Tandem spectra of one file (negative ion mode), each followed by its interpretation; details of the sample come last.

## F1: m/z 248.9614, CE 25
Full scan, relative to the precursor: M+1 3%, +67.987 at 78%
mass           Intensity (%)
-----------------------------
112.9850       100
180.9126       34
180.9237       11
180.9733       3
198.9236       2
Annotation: Likely inorganic or metal-containing ion. This scan alone may not settle the call. Retention time: 1434 s.

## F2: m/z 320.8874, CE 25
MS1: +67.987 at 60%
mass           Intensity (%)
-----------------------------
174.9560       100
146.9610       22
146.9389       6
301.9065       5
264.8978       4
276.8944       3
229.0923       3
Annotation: Likely inorganic or metal-containing ion. Retention time: 1427 s.

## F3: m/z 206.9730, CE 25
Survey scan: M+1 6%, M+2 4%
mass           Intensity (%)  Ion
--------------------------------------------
162.9826       100            C3F5O2-
206.9731       56             C4F5O4- (precursor)
118.9924       14             C2F5-
Annotation: Tentative composition C4F5O4-. Retention time: 1434 s.
Possible structures for C4HF5O4 [M-H]- (probability): 2,2,3,3-tetrafluoro-4-fluorooxy-4-oxobutanoic acid, O=C(O)C(F)(F)C(F)(F)C(=O)OF (0.38); none of these (0.62)

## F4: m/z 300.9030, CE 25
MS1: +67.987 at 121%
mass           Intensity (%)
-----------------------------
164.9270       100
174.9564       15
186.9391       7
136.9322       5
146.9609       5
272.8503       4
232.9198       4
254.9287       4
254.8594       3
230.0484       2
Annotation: Likely inorganic or metal-containing ion. Retention time: 1425 s.

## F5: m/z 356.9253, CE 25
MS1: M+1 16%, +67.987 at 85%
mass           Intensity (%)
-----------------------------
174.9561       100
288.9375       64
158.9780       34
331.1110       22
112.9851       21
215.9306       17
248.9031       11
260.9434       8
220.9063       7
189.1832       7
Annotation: Likely inorganic or metal-containing ion. Retention time: 1427 s.

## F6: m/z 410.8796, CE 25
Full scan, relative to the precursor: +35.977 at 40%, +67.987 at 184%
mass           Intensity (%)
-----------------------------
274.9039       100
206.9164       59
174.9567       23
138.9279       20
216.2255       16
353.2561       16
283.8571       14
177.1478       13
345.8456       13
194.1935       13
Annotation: Likely inorganic or metal-containing ion. Retention time: 1425 s.

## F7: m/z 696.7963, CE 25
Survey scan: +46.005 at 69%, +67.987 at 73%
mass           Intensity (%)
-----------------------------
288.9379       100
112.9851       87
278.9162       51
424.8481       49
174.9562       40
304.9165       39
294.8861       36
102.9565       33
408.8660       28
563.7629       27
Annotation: Likely inorganic or metal-containing ion. Retention time: 1434 s.

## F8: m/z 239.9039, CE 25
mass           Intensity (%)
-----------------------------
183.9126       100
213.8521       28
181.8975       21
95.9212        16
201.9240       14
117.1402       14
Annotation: Likely inorganic or metal-containing ion. Retention time: 1424 s.

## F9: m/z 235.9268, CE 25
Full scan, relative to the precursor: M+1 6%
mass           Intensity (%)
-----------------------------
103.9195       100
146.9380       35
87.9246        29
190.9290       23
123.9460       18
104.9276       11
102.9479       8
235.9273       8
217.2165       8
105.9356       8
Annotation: Likely inorganic or metal-containing ion. Retention time: 1432 s.

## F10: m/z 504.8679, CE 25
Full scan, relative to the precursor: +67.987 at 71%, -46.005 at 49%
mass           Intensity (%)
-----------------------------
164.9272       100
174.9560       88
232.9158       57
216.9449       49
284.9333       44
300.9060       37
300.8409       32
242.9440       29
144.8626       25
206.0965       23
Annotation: Likely inorganic or metal-containing ion. Retention time: 1428 s.

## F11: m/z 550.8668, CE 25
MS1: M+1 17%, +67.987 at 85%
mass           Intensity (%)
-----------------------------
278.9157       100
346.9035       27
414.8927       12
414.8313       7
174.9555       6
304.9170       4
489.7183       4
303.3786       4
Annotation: Likely inorganic or metal-containing ion. Retention time: 1431 s.

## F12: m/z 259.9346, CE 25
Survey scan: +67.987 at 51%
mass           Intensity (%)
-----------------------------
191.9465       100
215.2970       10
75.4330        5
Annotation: Likely inorganic or metal-containing ion. This scan alone may not settle the call. Retention time: 1433 s.

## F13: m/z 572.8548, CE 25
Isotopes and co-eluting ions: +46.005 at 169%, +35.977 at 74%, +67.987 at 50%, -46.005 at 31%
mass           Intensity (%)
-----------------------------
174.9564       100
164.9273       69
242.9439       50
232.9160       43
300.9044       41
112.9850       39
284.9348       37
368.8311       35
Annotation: Likely inorganic or metal-containing ion. Retention time: 1431 s.

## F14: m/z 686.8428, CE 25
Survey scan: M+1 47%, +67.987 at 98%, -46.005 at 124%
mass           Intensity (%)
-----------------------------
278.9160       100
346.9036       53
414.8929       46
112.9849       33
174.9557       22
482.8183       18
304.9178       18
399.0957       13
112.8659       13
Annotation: Likely inorganic or metal-containing ion. Retention time: 1434 s.

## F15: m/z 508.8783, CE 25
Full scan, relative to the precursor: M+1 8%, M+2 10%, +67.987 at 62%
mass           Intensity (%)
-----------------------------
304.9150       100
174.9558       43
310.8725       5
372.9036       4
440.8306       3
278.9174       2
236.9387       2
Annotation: Likely inorganic or metal-containing ion. Retention time: 1429 s.

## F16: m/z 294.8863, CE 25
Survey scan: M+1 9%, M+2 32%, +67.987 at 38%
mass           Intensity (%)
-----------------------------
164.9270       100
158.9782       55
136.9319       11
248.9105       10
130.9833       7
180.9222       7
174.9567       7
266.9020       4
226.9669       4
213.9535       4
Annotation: Likely inorganic or metal-containing ion. Retention time: 1431 s.

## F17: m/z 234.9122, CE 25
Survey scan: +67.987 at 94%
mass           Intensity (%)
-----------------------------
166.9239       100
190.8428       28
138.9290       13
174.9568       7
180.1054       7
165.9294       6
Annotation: Likely inorganic or metal-containing ion. Retention time: 1435 s.

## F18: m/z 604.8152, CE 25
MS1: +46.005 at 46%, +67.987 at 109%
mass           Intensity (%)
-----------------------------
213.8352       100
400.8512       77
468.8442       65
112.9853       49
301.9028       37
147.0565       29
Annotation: Likely inorganic or metal-containing ion. Retention time: 1428 s.

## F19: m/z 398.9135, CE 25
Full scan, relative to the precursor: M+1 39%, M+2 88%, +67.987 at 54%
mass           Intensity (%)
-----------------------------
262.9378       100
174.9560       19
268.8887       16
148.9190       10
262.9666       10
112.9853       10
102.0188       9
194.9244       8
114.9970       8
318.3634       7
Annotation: Likely inorganic or metal-containing ion. Retention time: 1434 s.

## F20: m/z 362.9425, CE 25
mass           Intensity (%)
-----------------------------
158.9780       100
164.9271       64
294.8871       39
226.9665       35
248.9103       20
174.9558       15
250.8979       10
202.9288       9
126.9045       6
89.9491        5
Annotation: Likely inorganic or metal-containing ion. The spectrum may be mixed. Retention time: 1427 s.

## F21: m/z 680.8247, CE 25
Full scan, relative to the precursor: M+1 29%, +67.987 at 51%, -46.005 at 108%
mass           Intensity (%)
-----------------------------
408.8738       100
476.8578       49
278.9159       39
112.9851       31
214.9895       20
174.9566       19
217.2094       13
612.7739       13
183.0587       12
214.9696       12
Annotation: Likely inorganic or metal-containing ion. Retention time: 1425 s.

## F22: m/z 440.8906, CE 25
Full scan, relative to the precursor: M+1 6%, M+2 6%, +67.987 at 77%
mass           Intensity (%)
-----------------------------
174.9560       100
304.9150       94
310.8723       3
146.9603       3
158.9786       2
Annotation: Likely inorganic or metal-containing ion. This scan alone may not settle the call. Retention time: 1433 s.

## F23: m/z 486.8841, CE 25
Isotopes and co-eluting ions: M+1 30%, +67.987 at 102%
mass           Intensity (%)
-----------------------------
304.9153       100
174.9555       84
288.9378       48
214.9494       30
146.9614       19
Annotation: Likely inorganic or metal-containing ion. Retention time: 1427 s.

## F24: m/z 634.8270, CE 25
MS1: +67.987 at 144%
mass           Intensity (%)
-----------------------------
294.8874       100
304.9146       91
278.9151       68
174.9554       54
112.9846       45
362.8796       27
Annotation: Likely inorganic or metal-containing ion. Retention time: 1434 s.

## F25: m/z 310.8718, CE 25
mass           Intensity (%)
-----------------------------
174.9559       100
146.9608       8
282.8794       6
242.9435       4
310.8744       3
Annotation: Likely inorganic or metal-containing ion. The spectrum may be mixed. Retention time: 1424 s.

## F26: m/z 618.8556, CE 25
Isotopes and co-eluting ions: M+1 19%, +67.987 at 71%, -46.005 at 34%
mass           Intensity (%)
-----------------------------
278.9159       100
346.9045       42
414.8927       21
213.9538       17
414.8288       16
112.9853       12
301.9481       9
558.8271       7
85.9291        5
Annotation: Likely inorganic or metal-containing ion. Retention time: 1426 s.

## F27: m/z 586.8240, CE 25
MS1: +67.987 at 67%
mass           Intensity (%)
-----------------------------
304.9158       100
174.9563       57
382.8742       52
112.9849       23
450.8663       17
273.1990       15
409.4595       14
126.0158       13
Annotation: Likely inorganic or metal-containing ion. Retention time: 1426 s.

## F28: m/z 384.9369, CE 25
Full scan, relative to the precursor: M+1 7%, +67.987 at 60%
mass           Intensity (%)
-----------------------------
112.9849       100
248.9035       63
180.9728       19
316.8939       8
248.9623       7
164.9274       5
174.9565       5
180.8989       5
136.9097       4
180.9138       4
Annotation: Likely inorganic or metal-containing ion. Retention time: 1427 s.

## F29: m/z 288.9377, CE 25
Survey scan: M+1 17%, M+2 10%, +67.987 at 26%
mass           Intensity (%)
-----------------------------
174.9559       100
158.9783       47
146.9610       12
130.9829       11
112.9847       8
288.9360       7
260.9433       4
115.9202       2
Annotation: Likely inorganic or metal-containing ion. Retention time: 1424 s.

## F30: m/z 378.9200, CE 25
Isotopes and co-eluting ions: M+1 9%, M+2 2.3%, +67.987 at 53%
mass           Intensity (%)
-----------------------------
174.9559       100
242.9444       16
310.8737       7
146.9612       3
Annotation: Likely inorganic or metal-containing ion. Retention time: 1430 s.

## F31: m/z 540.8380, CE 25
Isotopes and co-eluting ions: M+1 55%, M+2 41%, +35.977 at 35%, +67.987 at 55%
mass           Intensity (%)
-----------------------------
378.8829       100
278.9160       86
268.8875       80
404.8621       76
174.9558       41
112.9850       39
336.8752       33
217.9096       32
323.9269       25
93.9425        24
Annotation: Likely inorganic or metal-containing ion. Retention time: 1433 s.

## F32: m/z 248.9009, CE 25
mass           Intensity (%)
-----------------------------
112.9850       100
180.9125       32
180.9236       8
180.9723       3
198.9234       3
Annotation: Likely inorganic or metal-containing ion. The spectrum may be mixed. Retention time: 1430 s.

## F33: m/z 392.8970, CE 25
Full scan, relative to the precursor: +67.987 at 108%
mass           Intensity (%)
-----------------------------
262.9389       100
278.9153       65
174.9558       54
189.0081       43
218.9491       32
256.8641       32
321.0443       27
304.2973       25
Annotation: Likely inorganic or metal-containing ion. Retention time: 1426 s.

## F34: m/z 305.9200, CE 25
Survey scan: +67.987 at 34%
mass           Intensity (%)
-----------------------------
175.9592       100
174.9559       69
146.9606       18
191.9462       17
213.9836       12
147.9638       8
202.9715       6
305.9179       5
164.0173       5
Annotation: Likely inorganic or metal-containing ion. Retention time: 1432 s.

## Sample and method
Organism or sample type: Homo sapiens
MS platform: ABI Sciex 6600 TripleTOF
Preparation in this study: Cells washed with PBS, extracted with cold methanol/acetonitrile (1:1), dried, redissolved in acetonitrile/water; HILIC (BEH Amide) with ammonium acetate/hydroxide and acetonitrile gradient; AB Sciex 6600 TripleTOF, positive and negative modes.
Genotype: circLARP2 knockout
Material: Cultured cells
Strain: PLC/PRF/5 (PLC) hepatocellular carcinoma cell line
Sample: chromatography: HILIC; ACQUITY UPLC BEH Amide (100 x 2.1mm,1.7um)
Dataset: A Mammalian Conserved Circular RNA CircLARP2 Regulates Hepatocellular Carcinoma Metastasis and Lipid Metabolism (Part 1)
